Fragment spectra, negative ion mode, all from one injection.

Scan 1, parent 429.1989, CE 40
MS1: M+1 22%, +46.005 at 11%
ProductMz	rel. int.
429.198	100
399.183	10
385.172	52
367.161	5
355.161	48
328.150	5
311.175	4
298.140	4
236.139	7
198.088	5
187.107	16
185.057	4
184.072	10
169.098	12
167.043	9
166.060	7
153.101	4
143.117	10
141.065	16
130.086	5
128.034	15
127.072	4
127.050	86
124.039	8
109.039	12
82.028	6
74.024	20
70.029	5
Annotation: Formula candidates: C18H29N4O8-, score 0.41. Low-mass fragments fit 128.034 C5H6NO3-, 109.039 C5H5N2O-, 74.024 C2H4NO2-, 70.029 C3H4NO-. Possible markers: 74.024 (glycinate). Retention 3.1 min.

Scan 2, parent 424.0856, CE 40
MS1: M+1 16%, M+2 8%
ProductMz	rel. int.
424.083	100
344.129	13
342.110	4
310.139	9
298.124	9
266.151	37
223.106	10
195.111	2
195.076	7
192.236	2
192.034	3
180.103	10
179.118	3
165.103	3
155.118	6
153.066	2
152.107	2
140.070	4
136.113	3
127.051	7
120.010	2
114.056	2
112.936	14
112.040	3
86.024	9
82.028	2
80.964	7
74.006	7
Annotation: Mass differences fit SO3 to 344.129. Low-mass fragments fit 136.113 C9H14N-, 112.040 C5H6NO2-, 86.024 C3H4NO2-. Retention 3.1 min.

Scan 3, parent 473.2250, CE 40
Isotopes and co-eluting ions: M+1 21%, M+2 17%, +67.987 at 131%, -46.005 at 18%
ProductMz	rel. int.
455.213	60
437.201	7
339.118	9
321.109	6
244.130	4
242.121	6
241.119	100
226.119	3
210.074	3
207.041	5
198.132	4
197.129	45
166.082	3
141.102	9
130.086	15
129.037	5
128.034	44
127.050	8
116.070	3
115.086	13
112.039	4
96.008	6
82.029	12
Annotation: Formula candidates: C21H29N8O5-, score 0.12; C25H33N2O7-, score 0.12. Mass differences fit H2O to 455.213. Low-mass fragments fit 128.034 C5H6NO3-, 115.086 C5H11N2O-, 96.008 C4H2NO2-. Retention 3.1 min.

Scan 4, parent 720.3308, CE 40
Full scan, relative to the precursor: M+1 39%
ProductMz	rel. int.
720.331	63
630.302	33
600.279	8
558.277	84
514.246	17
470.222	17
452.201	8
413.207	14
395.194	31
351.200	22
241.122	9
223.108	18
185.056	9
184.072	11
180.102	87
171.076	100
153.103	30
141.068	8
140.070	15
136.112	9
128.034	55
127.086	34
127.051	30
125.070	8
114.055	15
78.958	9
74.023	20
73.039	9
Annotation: Mass differences fit C6H10O5 to 558.277. Low-mass fragments fit 153.103 C8H13N2O-, 136.112 C9H14N-, 128.034 C5H6NO3-, 114.055 C5H8NO2-, 74.023 C2H4NO2-, 73.039 C2H5N2O-. Possible markers: 74.023 (glycinate). Retention 3.1 min.

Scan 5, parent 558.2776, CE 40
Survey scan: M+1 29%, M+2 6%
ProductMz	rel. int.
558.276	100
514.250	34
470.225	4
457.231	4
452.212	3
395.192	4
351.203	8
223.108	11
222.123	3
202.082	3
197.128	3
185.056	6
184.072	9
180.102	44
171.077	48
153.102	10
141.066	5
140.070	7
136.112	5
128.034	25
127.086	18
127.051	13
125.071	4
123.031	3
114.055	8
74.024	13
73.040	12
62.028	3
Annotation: Likely formula C24H41N5O10 ([M-H]-, ion C24H40N5O10-). Confidence 0.89. Retention 3.1 min.
Peak assignments: 73.040 = C2H5N2O-; 74.024 = C2H4NO2-; 114.055 = C5H8NO2-; 125.071 = C6H9N2O-; 127.051 = C5H7N2O2-; 127.086 = C6H11N2O-; 128.034 = C5H6NO3-; 136.112 = C9H14N-; 140.070 = C7H10NO2-; 141.066 = C6H9N2O2-; 153.102 = C8H13N2O-; 171.077 = C7H11N2O3-; 180.102 = C10H14NO2-; 184.072 = C7H10N3O3-; 185.056 = C7H9N2O4-; 197.128 = C10H17N2O2-; 202.082 = C7H12N3O4-; 222.123 = C11H16N3O2-; 223.108 = C11H15N2O3-; 452.212 = C20H30N5O7-; 470.225 = C20H32N5O8-; 514.250 = C22H36N5O9-; 558.276 = precursor

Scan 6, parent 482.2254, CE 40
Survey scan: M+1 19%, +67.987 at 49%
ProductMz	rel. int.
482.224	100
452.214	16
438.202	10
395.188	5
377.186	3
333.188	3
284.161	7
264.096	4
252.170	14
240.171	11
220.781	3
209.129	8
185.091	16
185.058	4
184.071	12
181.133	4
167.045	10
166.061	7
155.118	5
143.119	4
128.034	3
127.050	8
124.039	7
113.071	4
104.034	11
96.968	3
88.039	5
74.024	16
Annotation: Formula candidates: C21H32N5O8-, score 0.09. Mass differences fit CH2O to 452.214. Low-mass fragments fit 143.119 C7H15N2O-, 128.034 C5H6NO3-, 113.071 C5H9N2O-, 104.034 C3H6NO3-, 88.039 C3H6NO2-, 74.024 C2H4NO2-. Possible markers: 74.024 (glycinate). Retention 3.1 min.

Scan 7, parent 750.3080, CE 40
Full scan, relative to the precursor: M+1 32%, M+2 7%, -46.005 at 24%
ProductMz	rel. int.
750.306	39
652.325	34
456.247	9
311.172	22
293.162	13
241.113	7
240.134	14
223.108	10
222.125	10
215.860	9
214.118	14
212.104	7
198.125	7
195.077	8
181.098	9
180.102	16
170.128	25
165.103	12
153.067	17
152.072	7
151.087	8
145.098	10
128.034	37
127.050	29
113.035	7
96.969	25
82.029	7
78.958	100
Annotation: Mass differences fit H3PO4 to 652.325. Low-mass fragments fit 128.034 C5H6NO3-, 82.029 C4H4NO-. Retention 3.1 min.

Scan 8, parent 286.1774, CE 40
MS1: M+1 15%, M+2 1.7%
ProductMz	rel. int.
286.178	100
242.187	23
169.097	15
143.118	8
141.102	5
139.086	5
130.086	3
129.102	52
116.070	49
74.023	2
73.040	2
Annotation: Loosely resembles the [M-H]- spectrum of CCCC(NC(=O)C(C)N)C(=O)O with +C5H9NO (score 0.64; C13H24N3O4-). Formula candidates: C13H24N3O4-, score 0.58. The first would be C13H25N3O4 as [M-H]-. Assuming C13H24N3O4-: assigned ions: 242.187 C12H24N3O2-, 169.097 C8H13N2O2-, 143.118 C7H15N2O-, 141.102 C7H13N2O-, 139.086 C7H11N2O-, 130.086 C6H12NO2-, 129.102 C6H13N2O-, 116.070 C5H10NO2-, 73.040 C2H5N2O-. Mass differences fit CO2 to 242.187. Retention 3.1 min.
